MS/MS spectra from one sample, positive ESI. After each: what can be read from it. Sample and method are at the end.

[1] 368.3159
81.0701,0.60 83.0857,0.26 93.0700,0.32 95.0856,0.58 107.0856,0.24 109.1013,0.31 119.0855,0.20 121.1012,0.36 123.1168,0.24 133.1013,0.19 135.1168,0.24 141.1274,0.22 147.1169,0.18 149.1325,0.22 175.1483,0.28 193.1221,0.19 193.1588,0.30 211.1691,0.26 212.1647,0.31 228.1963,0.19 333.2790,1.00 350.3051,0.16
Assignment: Tentatively the lipid FA 20:1 amide of glycine (C22H41NO3, [M+H]+). Confidence 0.53. Observed at 640 s.
Peaks:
- 81.0701 C6H9+
- 83.0857 C6H11+
- 93.0700 C7H9+
- 95.0856 C7H11+
- 107.0856 C8H11+
- 109.1013 C8H13+
- 119.0855 C9H11+
- 121.1012 C9H13+
- 123.1168 C9H15+
- 133.1013 C10H13+
- 135.1168 C10H15+
- 141.1274 C9H17O+
- 147.1169 C11H15+
- 149.1325 C11H17+
- 175.1483 C13H19+
- 193.1221 C12H17O2+
- 193.1588 C13H21O+
- 211.1691 C13H23O2+
- 212.1647 C12H22NO2+
- 228.1963 C13H26NO2+
- 333.2790 C22H37O2+ (H2O + NH3 lost)
- 350.3051 C22H40NO2+ (H2O lost)

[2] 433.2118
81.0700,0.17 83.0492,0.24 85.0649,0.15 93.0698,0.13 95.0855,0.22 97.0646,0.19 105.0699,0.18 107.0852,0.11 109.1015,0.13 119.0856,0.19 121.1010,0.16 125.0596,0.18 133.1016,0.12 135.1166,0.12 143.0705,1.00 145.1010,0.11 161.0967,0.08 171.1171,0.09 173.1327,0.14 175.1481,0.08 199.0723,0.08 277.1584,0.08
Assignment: Fragments with one fitting formula: 173.1327 C13H17+, 171.1171 C13H15+, 145.1010 C11H13+, 143.0705 C7H11O3+, 135.1166 C10H15+, 133.1016 C10H13+, 125.0596 C7H9O2+, 121.1010 C9H13+, 119.0856 C9H11+, 109.1015 C8H13+, 107.0852 C8H11+, 105.0699 C8H9+, 97.0646 C6H9O+, 95.0855 C7H11+, 93.0698 C7H9+, 85.0649 C5H9O+, 83.0492 C5H7O+, 81.0700 C6H9+. Formula candidates: C26H29N2O4+, score 0.31; C18H33N4O6S+, score 0.16. Observed at 643 s.

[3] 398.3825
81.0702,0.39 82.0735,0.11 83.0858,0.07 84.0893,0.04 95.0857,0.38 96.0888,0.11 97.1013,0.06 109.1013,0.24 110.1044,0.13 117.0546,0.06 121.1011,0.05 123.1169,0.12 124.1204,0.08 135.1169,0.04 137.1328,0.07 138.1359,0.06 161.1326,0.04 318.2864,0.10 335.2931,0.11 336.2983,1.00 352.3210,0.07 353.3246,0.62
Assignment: Mass differences fit C2H7N to 353.3246. Fragments with one fitting formula: 137.1328 C10H17+, 123.1169 C9H15+, 121.1011 C9H13+, 117.0546 C5H9O3+, 109.1013 C8H13+, 97.1013 C7H13+, 95.0857 C7H11+, 83.0858 C6H11+, 81.0702 C6H9+. Observed at 652 s.

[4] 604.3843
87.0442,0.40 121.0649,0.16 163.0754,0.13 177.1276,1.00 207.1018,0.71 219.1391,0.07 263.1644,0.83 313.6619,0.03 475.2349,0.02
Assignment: Likely Cc1cc(CCC(=O)OCCOCCOCCOC(=O)CCc2cc(C)c(O)c(C(C)(C)C)c2)cc(C(C)(C)C)c1O (C34H50O8, [M+NH4]+). Likely class: Benzene and substituted derivatives. Confidence 0.85. Observed at 769 s.
Peaks:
- 87.0442 C4H7O2+
- 121.0649 C8H9O+
- 163.0754 C10H11O2+
- 177.1276 C12H17O+ (*Cc1cc(C)c(O)c(C(C)(C)C)c1)
- 207.1018 C12H15O3+
- 219.1391 C14H19O2+ (*C(=O)CCc1cc(C)c(O)c(C(C)(C)C)c1)
- 263.1644 C16H23O3+ (*CCOC(=O)CCc1cc(C)c(O)c(C(C)(C)C)c1)
Chance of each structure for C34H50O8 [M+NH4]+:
- Cc1cc(CCC(=O)OCCOCCOCCOC(=O)CCc2cc(C)c(O)c(C(C)(C)C)c2)cc(C(C)(C)C)c1O: 85%
- something else: 15%

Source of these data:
Source given for the study: Ocean Environmental Samples
MS platform: Q Exactive
Sample metadata: method: Q Exactive LC-MS
Data set: 220420 PlumesBlooms EnvMetabOrbi
Repository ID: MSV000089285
